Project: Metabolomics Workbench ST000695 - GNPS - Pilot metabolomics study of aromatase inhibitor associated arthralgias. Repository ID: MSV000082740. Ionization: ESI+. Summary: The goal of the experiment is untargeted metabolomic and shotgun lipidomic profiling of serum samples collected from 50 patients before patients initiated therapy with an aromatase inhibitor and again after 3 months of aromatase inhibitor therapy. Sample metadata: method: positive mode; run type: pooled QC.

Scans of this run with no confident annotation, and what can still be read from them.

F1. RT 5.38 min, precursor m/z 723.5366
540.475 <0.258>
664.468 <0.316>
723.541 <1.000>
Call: Losses from the precursor: C3H9N to 664.468. A weak lead: SM 34:2;O2, C39H77N2O6P, [M+Na]+.

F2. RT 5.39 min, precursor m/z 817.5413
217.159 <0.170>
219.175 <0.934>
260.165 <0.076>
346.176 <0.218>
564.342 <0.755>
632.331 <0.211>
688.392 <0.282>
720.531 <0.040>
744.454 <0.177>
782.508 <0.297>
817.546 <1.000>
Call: Losses from the precursor: H2O + NH3 to 782.508. C48H73N4O7+; most likely C48H69N3O7 as [M+NH4]+. No structure assigned.
Ranked candidates for C48H69N3O7 [M+NH4]+: CC(C)(C)c1cc(Cn2c(=O)n(Cc3cc(C(C)(C)C)c(O)c(C(C)(C)C)c3)c(=O)n(C(O)c3cc(C(C)(C)C)c(O)c(C(C)(C)C)c3)c2=O)cc(C(C)(C)C)c1O (in silico), p=12%; CC(C)(C)c1cc(Cn2c(=O)n(Cc3cc(C(C)(C)C)c(O)c(C(C)(C)C)c3)c(=O)n(Cc3cc(C(C)(C)C)c(O)c(C(C)(C)CO)c3)c2=O)cc(C(C)(C)C)c1O (in silico), p=4%; something else, p=84%

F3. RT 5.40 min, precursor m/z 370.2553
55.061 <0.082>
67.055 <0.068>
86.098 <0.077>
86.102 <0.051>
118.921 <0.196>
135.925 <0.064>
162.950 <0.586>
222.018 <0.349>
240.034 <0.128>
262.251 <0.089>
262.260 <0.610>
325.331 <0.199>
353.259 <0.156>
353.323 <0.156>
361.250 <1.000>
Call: Fragments with one fitting formula: 86.098 C5H12N+, 67.055 C5H7+.

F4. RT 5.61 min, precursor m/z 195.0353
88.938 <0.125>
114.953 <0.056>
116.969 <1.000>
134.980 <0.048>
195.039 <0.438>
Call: Reads as inorganic or metal-containing ion.

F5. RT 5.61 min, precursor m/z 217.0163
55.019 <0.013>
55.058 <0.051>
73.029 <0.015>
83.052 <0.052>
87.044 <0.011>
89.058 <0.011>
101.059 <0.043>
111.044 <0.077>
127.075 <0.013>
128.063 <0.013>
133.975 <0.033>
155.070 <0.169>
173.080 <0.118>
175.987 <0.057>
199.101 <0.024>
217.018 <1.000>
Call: Fragments with one fitting formula: 87.044 C4H7O2+, 73.029 C3H5O2+, 55.019 C3H3O+.

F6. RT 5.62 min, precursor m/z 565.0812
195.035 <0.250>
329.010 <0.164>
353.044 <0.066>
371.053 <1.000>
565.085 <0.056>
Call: Ranked ion formulas (unconfirmed): C16H27N2O16P2+ 0.18.

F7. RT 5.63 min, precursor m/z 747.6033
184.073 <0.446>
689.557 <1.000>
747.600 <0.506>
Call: Ranked ion formulas (unconfirmed): C41H84N2O7P+ 0.13.

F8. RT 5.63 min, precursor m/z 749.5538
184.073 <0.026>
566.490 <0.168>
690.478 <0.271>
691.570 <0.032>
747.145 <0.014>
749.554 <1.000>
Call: Ranked ion formulas (unconfirmed): C41H79N2NaO6P+ 0.11.

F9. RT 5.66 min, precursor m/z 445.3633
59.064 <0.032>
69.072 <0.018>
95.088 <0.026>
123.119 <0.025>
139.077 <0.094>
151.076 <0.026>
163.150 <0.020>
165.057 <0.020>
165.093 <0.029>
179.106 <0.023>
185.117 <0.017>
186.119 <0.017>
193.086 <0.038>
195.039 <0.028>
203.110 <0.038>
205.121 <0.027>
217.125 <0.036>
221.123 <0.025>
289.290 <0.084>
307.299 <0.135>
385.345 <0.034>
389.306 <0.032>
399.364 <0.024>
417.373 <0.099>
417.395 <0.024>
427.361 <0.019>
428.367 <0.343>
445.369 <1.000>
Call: Losses from the precursor: CO to 417.373. Ion formula probably C29H49O3+. This scan alone may not settle the call.

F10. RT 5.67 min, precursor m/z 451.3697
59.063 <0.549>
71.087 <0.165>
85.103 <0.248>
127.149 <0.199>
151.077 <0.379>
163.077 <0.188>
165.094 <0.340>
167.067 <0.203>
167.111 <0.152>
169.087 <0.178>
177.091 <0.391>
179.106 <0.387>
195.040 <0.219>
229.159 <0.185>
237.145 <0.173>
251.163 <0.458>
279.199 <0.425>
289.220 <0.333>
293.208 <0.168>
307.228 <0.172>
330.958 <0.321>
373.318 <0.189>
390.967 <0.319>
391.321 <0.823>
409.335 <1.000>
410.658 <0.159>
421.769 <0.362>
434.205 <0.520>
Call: Fragments with one fitting formula: 127.149 C9H19+, 85.103 C6H13+, 71.087 C5H11+.

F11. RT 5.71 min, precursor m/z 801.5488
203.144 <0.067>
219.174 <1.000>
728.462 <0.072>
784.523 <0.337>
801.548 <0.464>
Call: Fragment formulas: 728.462 C44H62N3O6+, 203.144 C14H19O+. Tentatively Irganox 3114, CC(C)(C)c1cc(Cn2c(=O)n(Cc3cc(C(C)(C)C)c(O)c(C(C)(C)C)c3)c(=O)n(Cc3cc(C(C)(C)C)c(O)c(C(C)(C)C)c3)c2=O)cc(C(C)(C)C)c1O (C48H69N3O6, [M+NH4]+). Class: Benzene and substituted derivatives.
Ranked candidates for C48H69N3O6 [M+NH4]+: Irganox 3114, CC(C)(C)c1cc(Cn2c(=O)n(Cc3cc(C(C)(C)C)c(O)c(C(C)(C)C)c3)c(=O)n(Cc3cc(C(C)(C)C)c(O)c(C(C)(C)C)c3)c2=O)cc(C(C)(C)C)c1O, p=66%; something else, p=34%

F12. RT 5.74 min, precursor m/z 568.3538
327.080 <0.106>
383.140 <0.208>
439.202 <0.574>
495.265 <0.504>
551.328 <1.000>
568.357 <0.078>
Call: C34H51NO4P+; most likely C34H47O4P as [M+NH4]+. No structure assigned.
Ranked candidates for C34H47O4P [M+NH4]+: bis(2,4-ditert-butylphenyl) phenyl phosphate, CC(C)(C)c1ccc(OP(=O)(Oc2ccccc2)Oc2ccc(C(C)(C)C)cc2C(C)(C)C)c(C(C)(C)C)c1, p=22%; CC(C)(C)c1ccc(OP(=O)(Oc2ccc(C(C)(C)C)cc2)Oc2ccc(C(C)(C)C)cc2C(C)(C)C)cc1 (in silico), p=12%; something else, p=66%

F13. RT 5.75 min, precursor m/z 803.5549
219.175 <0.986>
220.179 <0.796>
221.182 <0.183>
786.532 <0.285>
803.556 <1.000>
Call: Losses from the precursor: NH3 to 786.532. Ion formula probably C48H73N4O6+. The selected precursor is its M+2 isotope peak.

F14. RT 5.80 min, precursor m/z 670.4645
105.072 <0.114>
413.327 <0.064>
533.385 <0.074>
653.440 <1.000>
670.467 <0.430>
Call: Tentatively CCCCCCCCCCCCCCCCCC(=O)OCC(O)C1OC(c2ccc(C)cc2)OC2COC(c3ccc(C)cc3)OC21 or a related isomer (C40H60O7, [M+NH4]+).
Ranked candidates for C40H60O7 [M+NH4]+: CCCCCCCCCCCCCCCCCC(=O)OCC(O)C1OC(c2ccc(C)cc2)OC2COC(c3ccc(C)cc3)OC21, p=59%; something else, p=41%

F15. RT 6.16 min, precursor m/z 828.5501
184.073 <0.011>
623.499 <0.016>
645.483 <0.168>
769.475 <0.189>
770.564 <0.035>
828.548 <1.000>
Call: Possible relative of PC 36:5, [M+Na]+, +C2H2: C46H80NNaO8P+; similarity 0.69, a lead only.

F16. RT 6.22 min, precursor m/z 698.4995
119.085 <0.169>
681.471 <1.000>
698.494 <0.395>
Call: Ranked ion formulas (unconfirmed): C48H64N3O+ 0.08.

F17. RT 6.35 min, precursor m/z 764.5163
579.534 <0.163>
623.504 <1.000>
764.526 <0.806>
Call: Losses from the precursor: C2H8NO4P to 623.504. Ion formula C43H75NO8P+; adduct and structure open.

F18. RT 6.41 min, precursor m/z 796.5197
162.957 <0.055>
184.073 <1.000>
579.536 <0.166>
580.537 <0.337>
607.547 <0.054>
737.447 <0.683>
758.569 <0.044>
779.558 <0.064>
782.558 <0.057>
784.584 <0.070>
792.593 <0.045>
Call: Probably PC 34:2, C42H80NO8P, as [M+K]+. This ion alone may not settle the call.

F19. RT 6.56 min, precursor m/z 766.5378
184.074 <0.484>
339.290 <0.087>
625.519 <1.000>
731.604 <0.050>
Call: Assigned ions: 339.290 C21H39O3+, 184.074 C5H15NO4P+. Ion formula C43H77NO8P+; adduct and structure open.
